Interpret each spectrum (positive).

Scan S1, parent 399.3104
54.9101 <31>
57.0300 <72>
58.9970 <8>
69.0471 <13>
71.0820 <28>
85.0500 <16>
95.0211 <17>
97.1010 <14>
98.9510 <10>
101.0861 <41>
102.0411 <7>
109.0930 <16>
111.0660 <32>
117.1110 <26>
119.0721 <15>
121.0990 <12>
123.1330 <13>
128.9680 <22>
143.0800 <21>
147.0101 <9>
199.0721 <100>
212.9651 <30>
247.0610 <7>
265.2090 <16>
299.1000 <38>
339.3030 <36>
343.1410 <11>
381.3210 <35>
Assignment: No annotation. RT = 17.0 min

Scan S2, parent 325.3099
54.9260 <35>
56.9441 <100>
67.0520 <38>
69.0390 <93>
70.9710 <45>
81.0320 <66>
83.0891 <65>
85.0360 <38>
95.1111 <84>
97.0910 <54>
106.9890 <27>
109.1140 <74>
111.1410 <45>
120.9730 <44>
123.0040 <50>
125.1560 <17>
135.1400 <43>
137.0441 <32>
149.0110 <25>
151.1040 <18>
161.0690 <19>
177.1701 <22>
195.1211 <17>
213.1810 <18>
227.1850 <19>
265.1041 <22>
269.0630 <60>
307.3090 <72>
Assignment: Unknown. RT = 17.0 min

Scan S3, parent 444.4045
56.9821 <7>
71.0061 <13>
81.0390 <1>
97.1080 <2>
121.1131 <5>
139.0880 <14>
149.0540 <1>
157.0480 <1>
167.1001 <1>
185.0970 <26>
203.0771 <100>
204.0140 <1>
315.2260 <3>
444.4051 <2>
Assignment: Ion formula probably C26H54NO4+. This scan alone may not settle the call. Much of the strong signal is not assigned to this ion. RT = 17.0 min

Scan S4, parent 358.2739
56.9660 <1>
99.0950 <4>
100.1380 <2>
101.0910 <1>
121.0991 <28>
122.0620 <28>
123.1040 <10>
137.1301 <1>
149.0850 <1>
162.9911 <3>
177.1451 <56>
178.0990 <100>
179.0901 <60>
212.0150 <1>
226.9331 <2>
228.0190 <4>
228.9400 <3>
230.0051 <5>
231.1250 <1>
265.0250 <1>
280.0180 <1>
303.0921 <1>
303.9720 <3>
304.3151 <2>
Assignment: The ion is C23H36NO2+. This scan alone may not settle the call. Much of the strong signal is not assigned to this ion. RT = 17.0 min

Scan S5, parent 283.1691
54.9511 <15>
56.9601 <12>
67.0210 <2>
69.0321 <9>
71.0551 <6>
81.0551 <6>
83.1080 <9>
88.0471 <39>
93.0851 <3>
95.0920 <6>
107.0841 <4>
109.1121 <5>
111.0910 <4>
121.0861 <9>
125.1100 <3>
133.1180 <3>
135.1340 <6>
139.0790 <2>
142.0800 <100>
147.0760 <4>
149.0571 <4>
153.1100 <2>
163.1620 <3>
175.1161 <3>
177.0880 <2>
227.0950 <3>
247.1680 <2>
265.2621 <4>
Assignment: Ion formula probably C19H23O2+. May be an in-source fragment. Much of the strong signal is not assigned to this ion. RT = 17.0 min

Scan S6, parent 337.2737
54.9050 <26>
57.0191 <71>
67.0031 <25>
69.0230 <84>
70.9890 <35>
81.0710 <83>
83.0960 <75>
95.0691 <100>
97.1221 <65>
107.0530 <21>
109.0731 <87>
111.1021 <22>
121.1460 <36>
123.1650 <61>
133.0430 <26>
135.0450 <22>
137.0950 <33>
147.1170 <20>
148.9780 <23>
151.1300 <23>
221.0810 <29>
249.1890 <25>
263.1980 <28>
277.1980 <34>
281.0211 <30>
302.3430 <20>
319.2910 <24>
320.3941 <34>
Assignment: Ion formula probably C21H37O3+. Much of the strong signal is not assigned to this ion. RT = 17.0 min

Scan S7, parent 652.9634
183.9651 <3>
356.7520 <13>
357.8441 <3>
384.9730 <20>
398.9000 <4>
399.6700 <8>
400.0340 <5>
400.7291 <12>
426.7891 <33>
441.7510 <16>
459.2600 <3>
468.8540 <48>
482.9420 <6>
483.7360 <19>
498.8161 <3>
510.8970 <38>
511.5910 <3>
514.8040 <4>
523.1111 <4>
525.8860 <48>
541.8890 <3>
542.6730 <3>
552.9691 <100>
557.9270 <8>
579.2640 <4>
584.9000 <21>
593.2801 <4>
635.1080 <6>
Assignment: Likely inorganic or metal-containing ion. Confidence 0.65. RT = 17.0 min

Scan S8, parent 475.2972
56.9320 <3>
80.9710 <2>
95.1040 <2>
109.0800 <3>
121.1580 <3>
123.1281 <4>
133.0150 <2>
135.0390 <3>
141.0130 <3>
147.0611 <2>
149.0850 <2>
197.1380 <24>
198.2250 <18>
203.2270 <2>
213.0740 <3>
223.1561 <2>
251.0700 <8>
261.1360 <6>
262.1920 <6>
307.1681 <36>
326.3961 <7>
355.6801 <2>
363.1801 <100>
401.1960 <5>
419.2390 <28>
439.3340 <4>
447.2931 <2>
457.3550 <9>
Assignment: The ion is C28H44O4P+. This scan alone may not settle the call. Much of the strong signal is not assigned to this ion. RT = 17.0 min

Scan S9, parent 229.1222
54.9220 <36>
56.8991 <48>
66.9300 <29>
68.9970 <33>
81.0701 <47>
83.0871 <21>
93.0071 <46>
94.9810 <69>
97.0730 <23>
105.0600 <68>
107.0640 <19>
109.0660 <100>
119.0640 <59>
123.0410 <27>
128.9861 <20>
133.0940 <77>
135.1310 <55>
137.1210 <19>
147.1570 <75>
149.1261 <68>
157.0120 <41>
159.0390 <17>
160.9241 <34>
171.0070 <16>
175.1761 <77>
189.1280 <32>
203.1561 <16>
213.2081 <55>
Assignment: The ion is C15H17O2+. This scan alone may not settle the call. Much of the strong signal is not assigned to this ion. RT = 17.0 min

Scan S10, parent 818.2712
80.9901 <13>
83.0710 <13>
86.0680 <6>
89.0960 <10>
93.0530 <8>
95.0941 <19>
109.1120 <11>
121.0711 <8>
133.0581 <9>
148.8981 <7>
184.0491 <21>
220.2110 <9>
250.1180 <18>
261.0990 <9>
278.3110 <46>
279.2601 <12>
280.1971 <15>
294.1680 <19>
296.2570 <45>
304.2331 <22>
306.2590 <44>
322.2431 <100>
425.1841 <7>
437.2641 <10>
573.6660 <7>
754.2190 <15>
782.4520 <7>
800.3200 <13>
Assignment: Unassigned. RT = 17.0 min

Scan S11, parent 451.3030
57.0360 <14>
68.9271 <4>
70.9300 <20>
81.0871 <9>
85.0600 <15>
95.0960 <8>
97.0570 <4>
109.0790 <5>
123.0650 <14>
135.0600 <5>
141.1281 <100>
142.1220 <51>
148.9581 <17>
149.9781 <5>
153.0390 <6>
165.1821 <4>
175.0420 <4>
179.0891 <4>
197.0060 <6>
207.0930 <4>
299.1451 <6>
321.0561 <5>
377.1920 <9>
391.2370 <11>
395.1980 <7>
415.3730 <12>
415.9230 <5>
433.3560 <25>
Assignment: Ion formula probably C24H44NaO6+. This scan alone may not settle the call. RT = 17.0 min

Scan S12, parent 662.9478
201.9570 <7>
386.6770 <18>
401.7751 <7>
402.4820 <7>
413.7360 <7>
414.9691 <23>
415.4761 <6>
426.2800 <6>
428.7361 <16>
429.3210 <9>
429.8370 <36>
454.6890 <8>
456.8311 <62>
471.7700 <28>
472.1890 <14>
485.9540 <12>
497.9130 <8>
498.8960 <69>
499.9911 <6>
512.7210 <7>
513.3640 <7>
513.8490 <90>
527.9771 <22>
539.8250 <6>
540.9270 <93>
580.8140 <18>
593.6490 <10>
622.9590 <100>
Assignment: Likely inorganic or metal-containing ion. Confidence 0.65. RT = 17.0 min

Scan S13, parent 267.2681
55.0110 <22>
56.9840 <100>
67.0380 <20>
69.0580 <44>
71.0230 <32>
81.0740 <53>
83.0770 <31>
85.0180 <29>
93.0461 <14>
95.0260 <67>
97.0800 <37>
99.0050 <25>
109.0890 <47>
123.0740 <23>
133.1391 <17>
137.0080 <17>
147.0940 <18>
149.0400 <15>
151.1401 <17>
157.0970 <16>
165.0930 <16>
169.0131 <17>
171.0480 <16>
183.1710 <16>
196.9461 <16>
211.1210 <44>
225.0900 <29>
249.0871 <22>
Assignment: No annotation. RT = 17.0 min

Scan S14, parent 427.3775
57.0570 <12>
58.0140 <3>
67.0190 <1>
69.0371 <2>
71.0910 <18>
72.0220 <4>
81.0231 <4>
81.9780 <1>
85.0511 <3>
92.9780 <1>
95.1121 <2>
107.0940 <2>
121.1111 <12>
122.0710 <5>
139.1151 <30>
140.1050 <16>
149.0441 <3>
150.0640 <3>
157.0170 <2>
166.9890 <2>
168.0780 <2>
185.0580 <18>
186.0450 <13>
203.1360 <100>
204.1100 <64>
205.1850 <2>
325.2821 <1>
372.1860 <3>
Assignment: The ion is C26H51O4+. This scan alone may not settle the call. Much of the strong signal is not assigned to this ion. RT = 17.0 min

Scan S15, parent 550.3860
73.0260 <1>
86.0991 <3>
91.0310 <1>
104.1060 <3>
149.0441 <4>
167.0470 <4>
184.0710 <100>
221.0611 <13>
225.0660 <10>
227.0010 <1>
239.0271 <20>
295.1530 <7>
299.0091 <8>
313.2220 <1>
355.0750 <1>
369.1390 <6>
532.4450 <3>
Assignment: The ion is C28H57NO7P+. RT = 17.0 min

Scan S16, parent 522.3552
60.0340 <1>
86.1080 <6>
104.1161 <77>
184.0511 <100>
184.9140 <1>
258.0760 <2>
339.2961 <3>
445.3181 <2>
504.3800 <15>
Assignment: Ion formula probably C26H53NO7P+. Confidence 0.55. RT = 17.0 min

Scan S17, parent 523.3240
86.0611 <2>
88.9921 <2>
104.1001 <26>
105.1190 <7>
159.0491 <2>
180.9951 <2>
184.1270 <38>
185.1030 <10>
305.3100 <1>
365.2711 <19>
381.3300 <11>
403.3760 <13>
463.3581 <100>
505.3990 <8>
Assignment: The ion is C27H48NaO8+. This scan alone may not settle the call. RT = 17.0 min

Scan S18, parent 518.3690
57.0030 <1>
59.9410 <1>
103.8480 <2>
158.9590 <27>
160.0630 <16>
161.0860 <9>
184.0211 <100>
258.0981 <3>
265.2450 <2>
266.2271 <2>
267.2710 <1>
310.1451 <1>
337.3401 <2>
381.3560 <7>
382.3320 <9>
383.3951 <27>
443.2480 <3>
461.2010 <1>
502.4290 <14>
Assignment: Likely formula C27H48O8 ([M+NH4]+, ion C27H52NO8+). This ion alone may not settle the call. Confidence 0.80. RT = 17.0 min

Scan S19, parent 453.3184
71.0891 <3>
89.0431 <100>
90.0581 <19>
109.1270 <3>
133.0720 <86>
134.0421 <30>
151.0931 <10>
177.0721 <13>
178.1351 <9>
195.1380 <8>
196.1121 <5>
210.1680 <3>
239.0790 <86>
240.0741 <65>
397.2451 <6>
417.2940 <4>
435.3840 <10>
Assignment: Ion formula probably C24H46NaO6+. This scan alone may not settle the call. RT = 17.0 min

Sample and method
Sample origin: Homo sapiens
Acquired on: Orbitrap Eclipse
Material: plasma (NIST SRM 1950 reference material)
Method: MS/MS in quadrupole linear ion trap
Dataset: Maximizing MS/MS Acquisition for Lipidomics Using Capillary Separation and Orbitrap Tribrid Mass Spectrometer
